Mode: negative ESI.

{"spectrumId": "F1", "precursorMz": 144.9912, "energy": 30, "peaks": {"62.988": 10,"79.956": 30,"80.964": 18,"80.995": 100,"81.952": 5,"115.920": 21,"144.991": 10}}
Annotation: Reads as inorganic or metal-containing ion. (p = 0.80). Observed at 14.2 min.

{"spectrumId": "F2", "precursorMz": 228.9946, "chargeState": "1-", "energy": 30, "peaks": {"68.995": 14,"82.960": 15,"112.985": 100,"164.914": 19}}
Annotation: Ion formula probably C4H3F6O4-. (p = 0.83). Observed at 12.4 min.
Fragment ions: 68.995 CF3-; 112.985 C2F3O2-

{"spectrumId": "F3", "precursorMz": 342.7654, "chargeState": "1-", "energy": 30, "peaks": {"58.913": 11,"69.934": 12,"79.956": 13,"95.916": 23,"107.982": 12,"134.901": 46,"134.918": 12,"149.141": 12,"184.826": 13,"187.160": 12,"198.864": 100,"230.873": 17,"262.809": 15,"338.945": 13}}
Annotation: Reads as inorganic or metal-containing ion. (p = 0.80). Observed at 12.8 min.

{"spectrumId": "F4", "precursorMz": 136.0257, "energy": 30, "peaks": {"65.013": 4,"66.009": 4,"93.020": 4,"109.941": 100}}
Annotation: Ion C4H2N5O-, likely [M-H]- of C4H3N5O; structure open. Much of the strong signal is not assigned to this ion. The spectrum may be mixed. Observed at 13.8 min.

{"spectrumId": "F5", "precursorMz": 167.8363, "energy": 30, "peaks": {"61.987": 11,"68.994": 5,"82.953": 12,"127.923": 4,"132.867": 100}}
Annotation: Reads as inorganic or metal-containing ion. (p = 0.80). Observed at 13.4 min.

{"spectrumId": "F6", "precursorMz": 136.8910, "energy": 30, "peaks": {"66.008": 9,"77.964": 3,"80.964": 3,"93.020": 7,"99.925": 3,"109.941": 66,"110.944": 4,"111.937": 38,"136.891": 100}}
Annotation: Reads as inorganic or metal-containing ion. (p = 0.80). Observed at 13.9 min.

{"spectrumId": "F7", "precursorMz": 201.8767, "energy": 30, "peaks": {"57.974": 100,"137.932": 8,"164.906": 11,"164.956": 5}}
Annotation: Reads as inorganic or metal-containing ion. (p = 0.80). Observed at 12.6 min.

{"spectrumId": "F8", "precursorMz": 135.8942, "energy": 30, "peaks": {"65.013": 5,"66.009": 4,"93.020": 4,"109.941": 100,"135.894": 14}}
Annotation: Reads as inorganic or metal-containing ion. (p = 0.80) The spectrum may be mixed. Observed at 14.0 min.

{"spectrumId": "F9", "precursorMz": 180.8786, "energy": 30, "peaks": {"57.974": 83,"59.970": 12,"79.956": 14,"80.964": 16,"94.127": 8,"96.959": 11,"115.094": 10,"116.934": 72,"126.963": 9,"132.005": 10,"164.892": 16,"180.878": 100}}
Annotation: Reads as inorganic or metal-containing ion. (p = 0.80). Observed at 13.5 min.

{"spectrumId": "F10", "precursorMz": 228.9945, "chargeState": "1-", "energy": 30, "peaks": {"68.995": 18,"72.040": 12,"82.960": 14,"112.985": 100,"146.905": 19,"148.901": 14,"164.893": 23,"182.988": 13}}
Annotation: Reads as inorganic or metal-containing ion. (p = 0.80). Observed at 13.0 min.

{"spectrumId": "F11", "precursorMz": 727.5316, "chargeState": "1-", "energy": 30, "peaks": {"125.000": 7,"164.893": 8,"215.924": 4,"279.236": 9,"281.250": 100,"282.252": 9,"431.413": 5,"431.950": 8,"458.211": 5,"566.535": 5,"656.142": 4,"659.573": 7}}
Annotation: Ion formula probably C41H76O8P-. A better scan would help confirm this. Observed at 14.2 min.

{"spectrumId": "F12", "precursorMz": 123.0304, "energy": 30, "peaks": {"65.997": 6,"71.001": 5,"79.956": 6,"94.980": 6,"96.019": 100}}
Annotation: Neutral losses: HCN to 96.019. Observed at 14.2 min.

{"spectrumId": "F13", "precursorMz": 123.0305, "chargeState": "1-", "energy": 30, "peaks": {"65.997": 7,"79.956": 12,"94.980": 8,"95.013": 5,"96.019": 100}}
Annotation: Neutral losses: HCN to 96.019. Observed at 13.0 min.

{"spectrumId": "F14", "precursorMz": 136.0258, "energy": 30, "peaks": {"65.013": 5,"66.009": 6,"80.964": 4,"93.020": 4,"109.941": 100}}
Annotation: Ion C4H2N5O-, likely [M-H]- of C4H3N5O; structure open. Much of the strong signal is not assigned to this ion. The spectrum may be mixed. Observed at 13.3 min.

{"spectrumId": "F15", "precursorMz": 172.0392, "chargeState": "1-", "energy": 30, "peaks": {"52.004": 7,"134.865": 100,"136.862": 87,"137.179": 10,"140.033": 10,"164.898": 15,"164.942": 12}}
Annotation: Reads as inorganic or metal-containing ion. A better scan would help confirm this. (p = 0.78). Observed at 14.2 min.

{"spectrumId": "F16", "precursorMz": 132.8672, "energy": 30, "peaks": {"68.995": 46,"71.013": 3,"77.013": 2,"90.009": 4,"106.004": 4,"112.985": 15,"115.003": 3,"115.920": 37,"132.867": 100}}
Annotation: Not annotated. Observed at 13.8 min.

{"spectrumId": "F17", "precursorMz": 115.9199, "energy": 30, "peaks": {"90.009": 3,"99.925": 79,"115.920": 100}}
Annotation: Reads as inorganic or metal-containing ion. (p = 0.80). Observed at 12.6 min.

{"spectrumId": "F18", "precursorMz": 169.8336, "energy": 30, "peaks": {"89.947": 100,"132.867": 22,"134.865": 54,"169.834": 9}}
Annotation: Reads as inorganic or metal-containing ion. (p = 0.80) The spectrum may be mixed. Observed at 13.0 min.

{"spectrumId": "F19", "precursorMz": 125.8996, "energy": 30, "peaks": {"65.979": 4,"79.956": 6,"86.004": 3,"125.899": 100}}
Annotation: Reads as inorganic or metal-containing ion. A better scan would help confirm this. (p = 0.78) The spectrum may be mixed. Observed at 14.2 min.

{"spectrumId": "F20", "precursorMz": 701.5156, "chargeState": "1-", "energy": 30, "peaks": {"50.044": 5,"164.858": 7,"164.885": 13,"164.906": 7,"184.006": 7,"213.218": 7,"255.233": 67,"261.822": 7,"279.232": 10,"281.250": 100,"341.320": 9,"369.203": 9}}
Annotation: The ion is C39H74O8P-. A better scan would help confirm this. Observed at 14.2 min.

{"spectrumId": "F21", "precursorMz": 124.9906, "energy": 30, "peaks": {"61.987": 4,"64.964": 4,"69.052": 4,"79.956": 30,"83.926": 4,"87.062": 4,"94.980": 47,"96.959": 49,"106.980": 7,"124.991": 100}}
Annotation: Reads as inorganic or metal-containing ion. (p = 0.80). Observed at 13.3 min.

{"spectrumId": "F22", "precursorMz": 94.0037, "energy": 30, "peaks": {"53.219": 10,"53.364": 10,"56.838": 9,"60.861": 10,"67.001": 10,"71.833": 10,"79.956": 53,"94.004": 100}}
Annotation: Reads as inorganic or metal-containing ion. A better scan would help confirm this. (p = 0.78). Observed at 13.0 min.

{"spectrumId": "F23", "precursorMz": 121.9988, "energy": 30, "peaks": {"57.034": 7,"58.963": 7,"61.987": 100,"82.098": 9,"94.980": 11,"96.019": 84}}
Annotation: No confident match or formula. Observed at 13.6 min.

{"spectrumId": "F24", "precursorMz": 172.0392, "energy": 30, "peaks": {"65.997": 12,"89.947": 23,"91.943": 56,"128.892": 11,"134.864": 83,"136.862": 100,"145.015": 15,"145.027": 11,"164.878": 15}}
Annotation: Reads as inorganic or metal-containing ion. (p = 0.80). Observed at 13.1 min.

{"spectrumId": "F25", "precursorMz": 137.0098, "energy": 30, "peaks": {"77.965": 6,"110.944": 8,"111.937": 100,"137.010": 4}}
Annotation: Reads as inorganic or metal-containing ion. (p = 0.80) The spectrum may be mixed. Observed at 13.7 min.

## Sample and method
Organism or sample type: Homo sapiens
Instrument: Thermo Q Exactive Orbitrap
Preparation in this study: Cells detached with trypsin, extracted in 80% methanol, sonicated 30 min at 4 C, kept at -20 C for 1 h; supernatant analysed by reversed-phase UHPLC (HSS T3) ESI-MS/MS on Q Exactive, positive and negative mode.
Time: 24 h
Material: cultured cells
Method: negative mode, reversed phase
Treatment: normoxia (control)
Strain: T24 bladder cancer cell line
Study: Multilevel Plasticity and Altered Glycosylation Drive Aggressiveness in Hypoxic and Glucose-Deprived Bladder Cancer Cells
